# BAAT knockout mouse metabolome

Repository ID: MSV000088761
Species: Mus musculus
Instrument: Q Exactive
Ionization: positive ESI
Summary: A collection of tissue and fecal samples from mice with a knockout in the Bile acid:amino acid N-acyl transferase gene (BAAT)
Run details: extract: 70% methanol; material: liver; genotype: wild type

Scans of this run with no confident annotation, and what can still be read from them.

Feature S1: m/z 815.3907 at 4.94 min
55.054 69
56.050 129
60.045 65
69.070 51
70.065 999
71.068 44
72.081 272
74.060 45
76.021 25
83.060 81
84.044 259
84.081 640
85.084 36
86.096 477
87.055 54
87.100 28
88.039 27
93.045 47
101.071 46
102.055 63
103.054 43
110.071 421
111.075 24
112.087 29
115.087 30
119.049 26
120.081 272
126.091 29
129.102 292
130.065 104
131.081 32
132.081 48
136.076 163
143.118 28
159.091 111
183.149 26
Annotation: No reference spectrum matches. No confident formula. Low-mass fragments fit 159.091 C10H11N2+, 136.076 C8H10NO+, 130.065 C9H8N+, 110.071 C5H8N3+, 102.055 C4H8NO2+, 87.055 C3H7N2O+, 86.096 C5H12N+, 84.081 C5H10N+, 84.044 C4H6NO+, 83.060 C4H7N2+, 72.081 C4H10N+, 70.065 C4H8N+, 69.070 C5H9+, 60.045 C2H6NO+, 56.050 C3H6N+, 55.054 C4H7+. Often a marker: 136.076 (tyrosine immonium), 110.071 (histidine immonium), 86.096 (leucine or isoleucine immonium); isomers are possible.

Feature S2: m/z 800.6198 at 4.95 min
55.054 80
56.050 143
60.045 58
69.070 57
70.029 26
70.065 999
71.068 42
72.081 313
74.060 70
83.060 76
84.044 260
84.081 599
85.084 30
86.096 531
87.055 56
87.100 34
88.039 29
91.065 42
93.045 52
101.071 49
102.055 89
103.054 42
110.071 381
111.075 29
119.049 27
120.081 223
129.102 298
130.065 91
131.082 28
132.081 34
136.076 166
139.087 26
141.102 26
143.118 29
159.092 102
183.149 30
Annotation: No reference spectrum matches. No confident formula. Low-mass fragments fit 159.092 C10H11N2+, 136.076 C8H10NO+, 130.065 C9H8N+, 110.071 C5H8N3+, 102.055 C4H8NO2+, 93.045 C5H5N2+, 87.055 C3H7N2O+, 86.096 C5H12N+, 84.081 C5H10N+, 84.044 C4H6NO+, 83.060 C4H7N2+, 74.060 C3H8NO+, 72.081 C4H10N+, 70.065 C4H8N+, 69.070 C5H9+, 60.045 C2H6NO+, 56.050 C3H6N+, 55.054 C4H7+. Often a marker: 136.076 (tyrosine immonium), 110.071 (histidine immonium), 86.096 (leucine or isoleucine immonium); isomers are possible.

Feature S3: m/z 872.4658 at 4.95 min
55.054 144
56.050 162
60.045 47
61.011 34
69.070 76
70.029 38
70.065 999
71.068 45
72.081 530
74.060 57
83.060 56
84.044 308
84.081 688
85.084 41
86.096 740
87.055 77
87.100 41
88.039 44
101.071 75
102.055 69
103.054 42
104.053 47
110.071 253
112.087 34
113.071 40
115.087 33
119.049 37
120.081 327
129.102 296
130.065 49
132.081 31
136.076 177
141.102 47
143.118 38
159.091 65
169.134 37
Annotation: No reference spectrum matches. No confident formula. Low-mass fragments fit 159.091 C10H11N2+, 136.076 C8H10NO+, 110.071 C5H8N3+, 102.055 C4H8NO2+, 101.071 C4H9N2O+, 87.055 C3H7N2O+, 86.096 C5H12N+, 84.081 C5H10N+, 84.044 C4H6NO+, 83.060 C4H7N2+, 74.060 C3H8NO+, 72.081 C4H10N+, 70.065 C4H8N+, 69.070 C5H9+, 56.050 C3H6N+, 55.054 C4H7+. Often a marker: 136.076 (tyrosine immonium), 110.071 (histidine immonium), 86.096 (leucine or isoleucine immonium); isomers are possible.

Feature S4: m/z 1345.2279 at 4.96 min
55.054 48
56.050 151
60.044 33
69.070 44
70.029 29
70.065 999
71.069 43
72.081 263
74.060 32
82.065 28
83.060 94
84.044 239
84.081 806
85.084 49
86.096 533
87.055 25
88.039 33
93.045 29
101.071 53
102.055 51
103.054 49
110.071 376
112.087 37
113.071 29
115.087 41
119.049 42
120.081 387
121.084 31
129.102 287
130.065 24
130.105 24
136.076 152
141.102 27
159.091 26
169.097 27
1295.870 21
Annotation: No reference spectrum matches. No confident formula. Low-mass fragments fit 136.076 C8H10NO+, 110.071 C5H8N3+, 102.055 C4H8NO2+, 101.071 C4H9N2O+, 86.096 C5H12N+, 84.081 C5H10N+, 84.044 C4H6NO+, 83.060 C4H7N2+, 72.081 C4H10N+, 70.065 C4H8N+, 56.050 C3H6N+. Often a marker: 136.076 (tyrosine immonium), 110.071 (histidine immonium), 86.096 (leucine or isoleucine immonium); isomers are possible.

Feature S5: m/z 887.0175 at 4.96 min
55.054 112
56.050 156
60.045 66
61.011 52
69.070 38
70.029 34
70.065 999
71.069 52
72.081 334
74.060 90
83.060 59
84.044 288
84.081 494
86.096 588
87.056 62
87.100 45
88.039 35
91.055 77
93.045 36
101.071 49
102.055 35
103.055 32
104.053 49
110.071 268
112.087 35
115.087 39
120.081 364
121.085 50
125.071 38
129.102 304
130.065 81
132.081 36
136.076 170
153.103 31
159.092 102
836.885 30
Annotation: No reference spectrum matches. No confident formula. Low-mass fragments fit 159.092 C10H11N2+, 136.076 C8H10NO+, 130.065 C9H8N+, 110.071 C5H8N3+, 91.055 C7H7+, 87.056 C3H7N2O+, 86.096 C5H12N+, 84.081 C5H10N+, 84.044 C4H6NO+, 83.060 C4H7N2+, 74.060 C3H8NO+, 72.081 C4H10N+, 70.065 C4H8N+, 60.045 C2H6NO+, 56.050 C3H6N+, 55.054 C4H7+. Often a marker: 136.076 (tyrosine immonium), 110.071 (histidine immonium), 86.096 (leucine or isoleucine immonium); isomers are possible.

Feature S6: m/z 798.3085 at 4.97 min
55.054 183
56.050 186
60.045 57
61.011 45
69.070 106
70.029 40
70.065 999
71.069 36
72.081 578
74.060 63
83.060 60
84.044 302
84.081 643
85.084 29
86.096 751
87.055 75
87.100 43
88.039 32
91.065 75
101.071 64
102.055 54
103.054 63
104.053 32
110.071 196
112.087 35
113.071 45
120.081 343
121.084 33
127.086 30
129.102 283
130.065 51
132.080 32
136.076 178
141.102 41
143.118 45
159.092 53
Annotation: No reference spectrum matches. No confident formula. Low-mass fragments fit 159.092 C10H11N2+, 136.076 C8H10NO+, 130.065 C9H8N+, 110.071 C5H8N3+, 103.054 C8H7+, 102.055 C4H8NO2+, 101.071 C4H9N2O+, 87.055 C3H7N2O+, 86.096 C5H12N+, 84.081 C5H10N+, 84.044 C4H6NO+, 83.060 C4H7N2+, 74.060 C3H8NO+, 72.081 C4H10N+, 70.065 C4H8N+, 69.070 C5H9+, 60.045 C2H6NO+, 56.050 C3H6N+, 55.054 C4H7+. Often a marker: 136.076 (tyrosine immonium), 110.071 (histidine immonium), 86.096 (leucine or isoleucine immonium); isomers are possible.

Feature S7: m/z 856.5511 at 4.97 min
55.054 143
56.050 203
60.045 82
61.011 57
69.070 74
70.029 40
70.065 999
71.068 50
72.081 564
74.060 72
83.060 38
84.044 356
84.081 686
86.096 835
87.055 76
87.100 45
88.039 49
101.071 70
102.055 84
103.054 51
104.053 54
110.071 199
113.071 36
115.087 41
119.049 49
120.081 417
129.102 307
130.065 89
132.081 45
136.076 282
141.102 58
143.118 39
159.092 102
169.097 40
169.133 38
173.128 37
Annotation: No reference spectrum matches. No confident formula. Low-mass fragments fit 159.092 C10H11N2+, 141.102 C7H13N2O+, 136.076 C8H10NO+, 130.065 C9H8N+, 110.071 C5H8N3+, 103.054 C8H7+, 102.055 C4H8NO2+, 101.071 C4H9N2O+, 87.055 C3H7N2O+, 86.096 C5H12N+, 84.081 C5H10N+, 84.044 C4H6NO+, 74.060 C3H8NO+, 72.081 C4H10N+, 70.065 C4H8N+, 69.070 C5H9+, 60.045 C2H6NO+, 56.050 C3H6N+, 55.054 C4H7+. Often a marker: 136.076 (tyrosine immonium), 110.071 (histidine immonium), 86.096 (leucine or isoleucine immonium); isomers are possible.

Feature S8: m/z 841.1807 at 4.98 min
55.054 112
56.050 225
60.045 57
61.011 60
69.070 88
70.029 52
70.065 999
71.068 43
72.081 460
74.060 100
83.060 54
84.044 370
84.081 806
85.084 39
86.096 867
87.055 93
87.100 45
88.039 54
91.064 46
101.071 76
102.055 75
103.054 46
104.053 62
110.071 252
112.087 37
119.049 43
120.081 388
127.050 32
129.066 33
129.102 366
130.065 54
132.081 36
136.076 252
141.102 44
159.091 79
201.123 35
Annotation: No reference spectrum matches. No confident formula. Low-mass fragments fit 159.091 C10H11N2+, 136.076 C8H10NO+, 130.065 C9H8N+, 110.071 C5H8N3+, 102.055 C4H8NO2+, 101.071 C4H9N2O+, 88.039 C3H6NO2+, 87.055 C3H7N2O+, 86.096 C5H12N+, 84.081 C5H10N+, 84.044 C4H6NO+, 83.060 C4H7N2+, 74.060 C3H8NO+, 72.081 C4H10N+, 70.065 C4H8N+, 70.029 C3H4NO+, 69.070 C5H9+, 60.045 C2H6NO+, 56.050 C3H6N+, 55.054 C4H7+. Often a marker: 136.076 (tyrosine immonium), 110.071 (histidine immonium), 86.096 (leucine or isoleucine immonium); isomers are possible.
